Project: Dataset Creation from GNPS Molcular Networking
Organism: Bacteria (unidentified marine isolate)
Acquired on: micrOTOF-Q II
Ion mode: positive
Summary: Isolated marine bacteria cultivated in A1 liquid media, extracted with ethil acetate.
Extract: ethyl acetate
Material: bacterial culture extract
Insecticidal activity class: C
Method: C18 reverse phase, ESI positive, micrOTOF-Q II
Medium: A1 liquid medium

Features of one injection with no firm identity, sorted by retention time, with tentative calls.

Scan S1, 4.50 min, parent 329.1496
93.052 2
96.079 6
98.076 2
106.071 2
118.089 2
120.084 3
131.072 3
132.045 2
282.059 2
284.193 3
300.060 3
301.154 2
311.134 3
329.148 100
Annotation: Neutral losses: CO to 301.154. No confident formula. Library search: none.

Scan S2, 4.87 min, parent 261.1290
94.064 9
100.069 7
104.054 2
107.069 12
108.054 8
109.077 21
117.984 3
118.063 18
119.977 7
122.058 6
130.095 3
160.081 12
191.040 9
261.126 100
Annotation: Low-mass fragments fit 109.077 C6H9N2+, 107.069 C4H11O3+. No confident formula. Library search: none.

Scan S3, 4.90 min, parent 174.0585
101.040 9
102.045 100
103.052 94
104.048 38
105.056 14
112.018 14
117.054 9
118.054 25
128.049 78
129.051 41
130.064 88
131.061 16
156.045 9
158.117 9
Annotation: No confident formula. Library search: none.

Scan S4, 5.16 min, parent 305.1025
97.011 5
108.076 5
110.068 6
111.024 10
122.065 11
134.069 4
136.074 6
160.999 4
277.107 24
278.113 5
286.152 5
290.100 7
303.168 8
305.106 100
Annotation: Neutral losses: CO to 277.107. No confident formula. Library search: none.

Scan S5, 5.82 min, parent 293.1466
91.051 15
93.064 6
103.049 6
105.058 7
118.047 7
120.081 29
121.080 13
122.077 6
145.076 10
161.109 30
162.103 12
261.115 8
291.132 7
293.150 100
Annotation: Ion formula probably C15H21N2O4+. The call may need more than this one scan.

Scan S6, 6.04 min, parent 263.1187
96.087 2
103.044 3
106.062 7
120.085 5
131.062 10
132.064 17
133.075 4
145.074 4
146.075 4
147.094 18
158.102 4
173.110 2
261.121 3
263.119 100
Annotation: Possibly a dimer of the ion at 132.064. No confident formula. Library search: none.

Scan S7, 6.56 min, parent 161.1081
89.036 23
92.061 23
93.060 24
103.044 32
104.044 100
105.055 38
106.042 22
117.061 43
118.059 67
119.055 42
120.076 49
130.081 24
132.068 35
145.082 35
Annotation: Ion formula probably C10H13N2+. A better scan would help confirm this. Much of the strong signal is not assigned to this ion.

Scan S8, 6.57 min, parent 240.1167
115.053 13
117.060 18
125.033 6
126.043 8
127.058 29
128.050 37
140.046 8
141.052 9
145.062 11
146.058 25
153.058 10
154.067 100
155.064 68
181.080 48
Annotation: Ranked ion formulas (unconfirmed): C11H18N3OS+ (75% of fragment height). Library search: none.

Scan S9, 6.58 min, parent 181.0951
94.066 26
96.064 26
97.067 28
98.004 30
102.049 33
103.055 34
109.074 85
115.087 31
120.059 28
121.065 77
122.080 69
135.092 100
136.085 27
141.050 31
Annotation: Low-mass fragments fit 122.080 C4H12NO3+, 115.087 C5H11N2O+. No confident formula. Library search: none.

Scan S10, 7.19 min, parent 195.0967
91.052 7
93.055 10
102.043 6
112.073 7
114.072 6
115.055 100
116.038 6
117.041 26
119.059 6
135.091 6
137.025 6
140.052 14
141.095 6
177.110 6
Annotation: Ranked ion formulas (unconfirmed): C10H15N2S+ (40% of fragment height). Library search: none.

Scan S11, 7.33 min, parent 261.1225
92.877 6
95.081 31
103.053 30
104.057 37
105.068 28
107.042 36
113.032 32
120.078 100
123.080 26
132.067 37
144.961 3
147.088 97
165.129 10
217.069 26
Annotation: Ranked ion formulas (unconfirmed): C14H17N2O3+ (73% of fragment height). Top candidate: [M+H]+ of C14H16N2O3. Under C14H17N2O3+: peaks explained: 165.129 C11H17O+, 123.080 C8H11O+, 113.032 C4H5N2O2+, 105.068 C8H9+, 103.053 C8H7+. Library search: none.

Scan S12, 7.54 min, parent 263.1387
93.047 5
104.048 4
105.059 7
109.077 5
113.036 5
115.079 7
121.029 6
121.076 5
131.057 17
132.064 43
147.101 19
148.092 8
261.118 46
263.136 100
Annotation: Low-mass fragments fit 132.064 C5H10NO3+, 109.077 C6H9N2+. No confident formula. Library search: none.

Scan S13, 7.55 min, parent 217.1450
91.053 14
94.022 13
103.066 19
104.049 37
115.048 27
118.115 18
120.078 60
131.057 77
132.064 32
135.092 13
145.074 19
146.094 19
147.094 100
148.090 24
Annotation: No confident formula. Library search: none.

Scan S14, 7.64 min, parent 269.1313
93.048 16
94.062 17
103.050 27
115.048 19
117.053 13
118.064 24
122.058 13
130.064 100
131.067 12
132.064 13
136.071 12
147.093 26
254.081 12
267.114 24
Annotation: Low-mass fragments fit 132.064 C5H10NO3+, 117.053 C5H9O3+. No confident formula. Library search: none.

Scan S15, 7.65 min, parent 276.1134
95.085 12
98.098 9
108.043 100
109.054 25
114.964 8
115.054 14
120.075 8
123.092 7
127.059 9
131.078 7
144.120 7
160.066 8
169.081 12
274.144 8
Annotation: Low-mass fragments fit 123.092 C7H11N2+, 98.098 C6H12N+. Ranked ion formulas (unconfirmed): C9H18N5O3S+ (78% of fragment height). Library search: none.

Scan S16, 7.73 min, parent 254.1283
91.048 5
103.063 6
104.056 4
108.044 100 = C6H6NO+
109.044 8
115.060 6
119.075 4
120.078 13
126.060 7
132.068 16
145.071 12
147.091 37 = C9H11N2+
237.099 6 = C15H13N2O+ (loss of NH3)
254.129 23 = C15H16N3O+ (precursor)
Annotation: Ion formula probably C15H16N3O+.

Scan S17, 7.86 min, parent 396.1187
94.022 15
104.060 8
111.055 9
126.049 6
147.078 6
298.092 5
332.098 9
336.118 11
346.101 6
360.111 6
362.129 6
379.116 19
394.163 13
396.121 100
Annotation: Neutral losses: H2S to 362.129, CH2O2 + H2O to 332.098. No confident formula. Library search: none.

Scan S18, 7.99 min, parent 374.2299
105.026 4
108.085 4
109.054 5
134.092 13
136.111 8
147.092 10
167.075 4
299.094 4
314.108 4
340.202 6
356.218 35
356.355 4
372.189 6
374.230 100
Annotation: Neutral losses: H2O to 356.218. No confident formula. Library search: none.

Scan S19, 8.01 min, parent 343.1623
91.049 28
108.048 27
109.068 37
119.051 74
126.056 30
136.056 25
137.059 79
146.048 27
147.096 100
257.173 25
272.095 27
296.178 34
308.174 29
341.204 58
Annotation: Low-mass fragments fit 126.056 C6H8NO2+. No confident formula. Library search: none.

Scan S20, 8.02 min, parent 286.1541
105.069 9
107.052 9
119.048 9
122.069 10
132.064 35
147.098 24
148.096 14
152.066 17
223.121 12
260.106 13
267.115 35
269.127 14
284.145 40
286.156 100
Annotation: Neutral losses: NH3 to 269.127. No confident formula. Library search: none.

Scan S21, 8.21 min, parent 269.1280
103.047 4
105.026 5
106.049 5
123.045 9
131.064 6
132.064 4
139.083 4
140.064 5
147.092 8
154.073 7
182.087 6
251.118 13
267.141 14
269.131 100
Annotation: Neutral losses: H2O to 251.118. Low-mass fragments fit 132.064 C5H10NO3+, 106.049 C3H8NO3+. No confident formula. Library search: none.

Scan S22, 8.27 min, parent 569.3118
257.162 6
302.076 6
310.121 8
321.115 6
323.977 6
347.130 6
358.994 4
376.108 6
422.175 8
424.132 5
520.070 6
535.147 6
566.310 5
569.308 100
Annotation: Ion formula probably C24H50NaO13+. Another ion of the same compound would help confirm this.

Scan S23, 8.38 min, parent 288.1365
98.054 10
105.034 8 = C7H5O+
109.072 10
118.067 9
120.040 31
122.059 13 = C7H8NO+
125.069 100 = C6H9N2O+
126.070 18
128.047 9
132.043 27 = C8H6NO+
145.074 8 = C9H9N2+
147.091 10 = C9H11N2+
151.048 8 = C7H7N2O2+
286.173 14
Annotation: Ion formula probably C15H18N3O3+. A better scan would help confirm this.

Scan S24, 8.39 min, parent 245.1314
98.055 30
102.043 12
103.052 100 = C8H7+
104.055 8
105.068 6 = C8H9+
108.035 5
108.090 4
109.070 5
120.080 85 = C8H10N+
121.083 11
125.077 12
137.069 9 = C7H9N2O+
153.065 10 = C7H9N2O2+ (loss of C7H8)
154.076 18
Annotation: [M+H]+ of C14H16N2O2; a weak lead is cyclo(L-Phe-D-Pro), O=C1NC(Cc2ccccc2)C(=O)N2CCCC12 or something close to it.
Chance of each structure for C14H16N2O2 [M+H]+: cyclo(L-Phe-D-Pro), O=C1NC(Cc2ccccc2)C(=O)N2CCCC12, p=27% | none of these, p=73%

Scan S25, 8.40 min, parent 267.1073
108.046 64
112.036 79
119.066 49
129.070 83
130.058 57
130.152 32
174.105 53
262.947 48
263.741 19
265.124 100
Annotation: Ion formula C14H16N2NaO2+; adduct and structure open. Another ion of the same compound would help confirm this.

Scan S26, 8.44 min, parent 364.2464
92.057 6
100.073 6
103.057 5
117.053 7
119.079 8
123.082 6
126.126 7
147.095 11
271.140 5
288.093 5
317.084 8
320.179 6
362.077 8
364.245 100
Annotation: Low-mass fragments fit 126.126 C8H16N+, 123.082 C8H11O+, 119.079 C4H11N2O2+, 117.053 C5H9O3+. No confident formula. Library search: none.

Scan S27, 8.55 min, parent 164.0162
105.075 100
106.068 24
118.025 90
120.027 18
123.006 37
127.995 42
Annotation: Neutral losses: 2 H2O to 127.995, CO2 to 120.027. No confident formula. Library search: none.

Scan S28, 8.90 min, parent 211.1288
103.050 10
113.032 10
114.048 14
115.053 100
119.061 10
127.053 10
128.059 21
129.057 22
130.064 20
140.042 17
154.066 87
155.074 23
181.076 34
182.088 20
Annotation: No confident formula. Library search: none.

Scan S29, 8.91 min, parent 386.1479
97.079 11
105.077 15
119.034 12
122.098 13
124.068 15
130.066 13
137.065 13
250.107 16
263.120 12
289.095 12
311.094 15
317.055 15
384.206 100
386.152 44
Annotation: Ion formula C18H20N5O5+; adduct and structure open. A better scan would help confirm this.
